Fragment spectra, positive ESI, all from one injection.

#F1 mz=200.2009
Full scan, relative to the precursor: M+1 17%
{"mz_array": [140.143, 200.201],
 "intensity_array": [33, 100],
 "ann": ["C9H18N+ loss of C3H8O", "precursor"]}
-> C12H26NO+; most likely C12H25NO as [M+H]+. No structure assigned. Retention 858 s. CE 21.

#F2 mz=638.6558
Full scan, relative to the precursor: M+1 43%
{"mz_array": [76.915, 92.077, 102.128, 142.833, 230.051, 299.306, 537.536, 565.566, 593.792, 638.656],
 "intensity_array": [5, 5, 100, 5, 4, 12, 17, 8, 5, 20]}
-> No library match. Tentative formulas, best first: C40H84N3O2+ (score 0.53, explains 65%). Under C40H84N3O2+: peaks explained: 565.566 C36H73N2O2+, 537.536 C34H69N2O2+, 299.306 C18H39N2O+, 102.128 C6H16N+. Retention 861 s. CE 21.

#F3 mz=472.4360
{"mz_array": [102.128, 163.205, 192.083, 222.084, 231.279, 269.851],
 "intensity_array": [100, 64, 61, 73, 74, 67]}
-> Tentative composition C28H58NO4+. Some main peaks are unassigned, so the spectrum may be mixed. Retention 861 s. CE 21.

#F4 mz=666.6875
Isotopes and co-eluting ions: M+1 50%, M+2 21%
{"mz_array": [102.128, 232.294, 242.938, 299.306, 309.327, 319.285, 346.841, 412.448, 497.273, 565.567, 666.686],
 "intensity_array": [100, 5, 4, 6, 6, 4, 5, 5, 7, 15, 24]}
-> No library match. Tentative formulas, best first: C42H88N3O2+ (score 0.24, explains 58%). Retention 861 s. CE 21.

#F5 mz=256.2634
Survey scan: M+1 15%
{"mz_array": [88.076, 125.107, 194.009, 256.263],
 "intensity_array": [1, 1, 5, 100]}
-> Composition C16H34NO+; not identified further. May be an in-source fragment. Retention 861 s. CE 21.

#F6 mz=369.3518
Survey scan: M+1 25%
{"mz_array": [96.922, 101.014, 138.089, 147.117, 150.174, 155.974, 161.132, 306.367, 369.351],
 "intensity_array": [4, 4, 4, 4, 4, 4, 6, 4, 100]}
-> Composition C27H45+; not identified further. A better scan would help confirm this. Retention 862 s. CE 21.

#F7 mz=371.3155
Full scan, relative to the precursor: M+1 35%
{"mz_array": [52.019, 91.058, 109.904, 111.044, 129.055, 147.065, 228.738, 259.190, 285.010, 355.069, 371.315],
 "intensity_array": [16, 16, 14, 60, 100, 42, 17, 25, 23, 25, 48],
 "ann": ["", "", "", "C6H7O2+", "C6H9O3+", "C6H11O4+", "", "C14H27O4+ (*OC(=O)CCCCC(=O)OCC(CC)CCCC)", "", "", "precursor"]}
-> Likely Di(2-ethylhexyl) adipate, CCCCC(CC)COC(=O)CCCCC(=O)OCC(CC)CCCC (C22H42O4, [M+H]+). Likely class: Fatty Acyls. Retention 858 s. CE 21.
Candidates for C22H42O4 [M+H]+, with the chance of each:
71% Di(2-ethylhexyl) adipate, CCCCC(CC)COC(=O)CCCCC(=O)OCC(CC)CCCC
7% Dioctyl adipate, CCCCCCCCOC(=O)CCCCC(=O)OCCCCCCCC
22% none of these

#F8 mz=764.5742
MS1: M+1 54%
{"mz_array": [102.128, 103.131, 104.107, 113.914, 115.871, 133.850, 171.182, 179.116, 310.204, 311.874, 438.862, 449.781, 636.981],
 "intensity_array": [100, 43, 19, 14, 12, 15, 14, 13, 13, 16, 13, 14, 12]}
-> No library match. No formula scored well. Retention 857 s. CE 21.

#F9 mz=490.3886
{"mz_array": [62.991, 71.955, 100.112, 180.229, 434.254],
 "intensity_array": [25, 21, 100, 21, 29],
 "ann": ["", "", "C6H14N+", "", ""]}
-> Tentative composition C30H52NO4+. Retention 858 s. CE 21.

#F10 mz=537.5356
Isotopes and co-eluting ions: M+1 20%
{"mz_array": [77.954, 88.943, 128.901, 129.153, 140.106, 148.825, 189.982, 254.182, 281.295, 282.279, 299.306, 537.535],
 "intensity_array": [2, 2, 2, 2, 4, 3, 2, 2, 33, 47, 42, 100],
 "ann": ["", "", "", "", "", "", "", "", "C18H37N2+", "C18H36NO+", "C18H39N2O+", "precursor"]}
-> [M+H]+ of C34H68N2O2; probably N-[2-(hexadecanoylamino)ethyl]hexadecanamide, CCCCCCCCCCCCCCCC(=O)NCCNC(=O)CCCCCCCCCCCCCCC or a near isomer. Likely class: Fatty Acyls. Retention 860 s. CE 21.
Candidates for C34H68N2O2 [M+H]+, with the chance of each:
71% N-[2-(hexadecanoylamino)ethyl]hexadecanamide, CCCCCCCCCCCCCCCC(=O)NCCNC(=O)CCCCCCCCCCCCCCC
4% 2-hexyl-N-[2-(2-hexyldecanoylamino)ethyl]decanamide, CCCCCCCCC(CCCCCC)C(=O)NCCNC(=O)C(CCCCCC)CCCCCCCC
25% none of these

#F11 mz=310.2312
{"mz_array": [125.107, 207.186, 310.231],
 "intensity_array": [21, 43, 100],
 "ann": ["C7H13N2+", "C13H23N2+", "precursor"]}
-> C17H32N3S+; most likely C17H31N3S as [M+H]+. No structure assigned. Retention 861 s. CE 21.

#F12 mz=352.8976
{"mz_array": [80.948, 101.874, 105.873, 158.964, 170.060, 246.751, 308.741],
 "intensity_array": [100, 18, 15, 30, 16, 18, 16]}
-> Reads as inorganic or metal-containing ion. Retention 860 s. CE 21.

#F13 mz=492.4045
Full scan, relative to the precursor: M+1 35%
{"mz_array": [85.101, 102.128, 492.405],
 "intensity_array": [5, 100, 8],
 "ann": ["C6H13+", "C6H16N+", "precursor"]}
-> Tentative composition C30H54NO4+. Retention 858 s. CE 21.

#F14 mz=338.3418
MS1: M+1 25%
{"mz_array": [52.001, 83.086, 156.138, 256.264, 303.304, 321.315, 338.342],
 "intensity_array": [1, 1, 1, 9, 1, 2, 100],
 "ann": ["", "C6H11+", "C9H18NO+", "C16H34NO+ loss of C6H10", "C22H39+ loss of H2O + NH3", "C22H41O+ loss of NH3", "precursor"]}
-> C22H44NO+; most likely C22H43NO as [M+H]+. No structure assigned. Retention 857 s. CE 21.
Candidates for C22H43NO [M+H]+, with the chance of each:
11% N-cyclohexylhexadecanamide, CCCCCCCCCCCCCCCC(=O)NC1CCCCC1
89% none of these

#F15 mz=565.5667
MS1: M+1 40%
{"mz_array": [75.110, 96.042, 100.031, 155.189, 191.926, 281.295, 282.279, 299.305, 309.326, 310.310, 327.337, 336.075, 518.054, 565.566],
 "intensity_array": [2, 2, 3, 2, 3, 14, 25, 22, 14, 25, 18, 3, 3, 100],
 "ann": ["", "", "", "", "", "C18H37N2+", "C18H36NO+", "C18H39N2O+", "C20H41N2+", "C20H40NO+", "C20H43N2O+", "", "", "precursor"]}
-> [M+H]+ of C36H72N2O2; probably N-[2-(hexadecanoylamino)ethyl]octadecanamide, CCCCCCCCCCCCCCCCCC(=O)NCCNC(=O)CCCCCCCCCCCCCCC or a near isomer. Retention 860 s. CE 21.
Candidates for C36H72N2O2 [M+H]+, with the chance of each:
72% N-[2-(hexadecanoylamino)ethyl]octadecanamide, CCCCCCCCCCCCCCCCCC(=O)NCCNC(=O)CCCCCCCCCCCCCCC
28% none of these

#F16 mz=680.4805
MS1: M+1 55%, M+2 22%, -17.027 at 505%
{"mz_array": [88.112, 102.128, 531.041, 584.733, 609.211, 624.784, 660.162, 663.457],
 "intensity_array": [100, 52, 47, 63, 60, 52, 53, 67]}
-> Composition C42H67NO4P+; not identified further. This ion alone may not settle the call. Retention 860 s. CE 21.

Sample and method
Organism: Homo sapiens; human cytomegalovirus
Instrument: Thermo Orbitrap Exploris 240
Study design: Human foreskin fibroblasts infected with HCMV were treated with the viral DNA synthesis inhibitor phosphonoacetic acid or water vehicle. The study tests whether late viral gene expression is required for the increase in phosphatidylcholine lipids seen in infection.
Material: cultured primary fibroblast cells
Time: 72 hours post infection
Method: positive mode, reversed phase C18
Strain: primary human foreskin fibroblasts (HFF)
Dose: 100 ug/mL
Treatment: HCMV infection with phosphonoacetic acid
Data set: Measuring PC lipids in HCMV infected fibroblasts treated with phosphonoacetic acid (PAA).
